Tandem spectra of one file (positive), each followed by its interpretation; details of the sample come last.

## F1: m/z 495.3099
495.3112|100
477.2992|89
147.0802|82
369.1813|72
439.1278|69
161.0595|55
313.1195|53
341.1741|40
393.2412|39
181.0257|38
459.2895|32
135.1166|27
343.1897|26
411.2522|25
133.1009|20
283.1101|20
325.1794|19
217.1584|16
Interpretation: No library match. Formula: undetermined. Losses from the precursor: H2O to 477.2992, 2 H2O to 459.2895. Low-mass fragments fit 135.1166 C10H15+, 133.1009 C10H13+. RT 4.6 min.

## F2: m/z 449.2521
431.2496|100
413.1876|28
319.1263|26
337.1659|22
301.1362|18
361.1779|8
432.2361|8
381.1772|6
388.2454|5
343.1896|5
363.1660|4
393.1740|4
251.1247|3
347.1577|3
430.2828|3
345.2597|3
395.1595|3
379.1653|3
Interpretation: Ion formula probably C25H37O7+. A better scan would help confirm this. Some main peaks are unassigned, so the spectrum may be mixed. RT 4.5 min.

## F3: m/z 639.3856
492.3380|100 "C25H44N6O4+•"
611.3979|97
621.3685|17
379.2492|14 "C23H31N4O+"
526.2672|4 "C27H36N5O6+ (loss of C7H15N)"
445.3217|3
612.0194|3
308.1872|3
464.4737|2
393.2162|2
594.4521|2
537.2583|2
603.4805|2
Interpretation: Ion formula probably C34H51N6O6+. A better scan would help confirm this. RT 4.4 min.

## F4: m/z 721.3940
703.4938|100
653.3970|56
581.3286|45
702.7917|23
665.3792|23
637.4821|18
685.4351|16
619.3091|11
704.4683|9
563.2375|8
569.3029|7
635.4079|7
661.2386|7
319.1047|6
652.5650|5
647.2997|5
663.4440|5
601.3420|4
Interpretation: Ion formula probably C43H53N4O6+. A better scan would help confirm this. RT 4.7 min.

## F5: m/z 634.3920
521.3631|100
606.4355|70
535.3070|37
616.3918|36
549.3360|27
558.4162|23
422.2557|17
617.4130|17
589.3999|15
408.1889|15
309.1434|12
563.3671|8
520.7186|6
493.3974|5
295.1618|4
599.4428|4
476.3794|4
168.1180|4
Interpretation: Ion formula probably C31H52N7O7+. A better scan would help confirm this. RT 4.5 min.

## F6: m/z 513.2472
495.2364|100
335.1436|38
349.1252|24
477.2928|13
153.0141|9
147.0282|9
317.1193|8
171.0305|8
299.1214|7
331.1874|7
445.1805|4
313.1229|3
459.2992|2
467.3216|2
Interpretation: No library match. Formula: undetermined. Losses from the precursor: H2O to 495.2364. RT 4.7 min.

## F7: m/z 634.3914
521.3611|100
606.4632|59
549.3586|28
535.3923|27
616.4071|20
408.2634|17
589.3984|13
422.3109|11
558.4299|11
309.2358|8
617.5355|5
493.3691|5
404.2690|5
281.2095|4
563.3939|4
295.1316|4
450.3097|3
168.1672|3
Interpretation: Ion formula probably C31H52N7O7+. A better scan would help confirm this. RT 4.7 min.

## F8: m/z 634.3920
168.0765|100 "C7H10N3O2+"
309.1552|82 "C14H21N4O4+"
408.2233|78 "C19H30N5O5+"
281.1603|64 "C13H21N4O3+"
422.2391|55 "C20H32N5O5+"
295.1395|43 "C13H19N4O4+"
227.1752|31 "C12H23N2O2+"
521.3079|27 "C25H41N6O6+ (loss of C6H11NO)"
390.2133|25 "C19H28N5O4+"
404.2285|25 "C20H30N5O4+"
236.1389|21 "C12H18N3O2+"
213.1593|20 "C11H21N2O2+"
436.2187|18 "C20H30N5O6+ (loss of C11H22N2O)"
493.3127|18
267.1449|18 "C12H19N4O3+"
199.1803|17 "C11H23N2O+"
110.0709|14 "C5H8N3+"
196.0714|13 "C8H10N3O3+"
Interpretation: Likely formula C31H51N7O7 ([M+H]+, ion C31H52N7O7+). RT 4.5 min.

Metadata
Source given for the study: soil microbial community
Instrument: LTQ Orbitrap Velos Pro
Study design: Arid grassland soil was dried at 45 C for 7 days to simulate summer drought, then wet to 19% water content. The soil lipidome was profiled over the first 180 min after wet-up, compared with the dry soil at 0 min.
Sample metadata: treatment: rewetting with water to 19% gravimetric water; material: arid grassland soil; method: LC-MS/MS positive mode, reversed-phase lipidomics; time: 180 min after wet-up
Study: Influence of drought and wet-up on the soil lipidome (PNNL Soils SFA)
Keywords: soil lipidomics, drought, wet-up
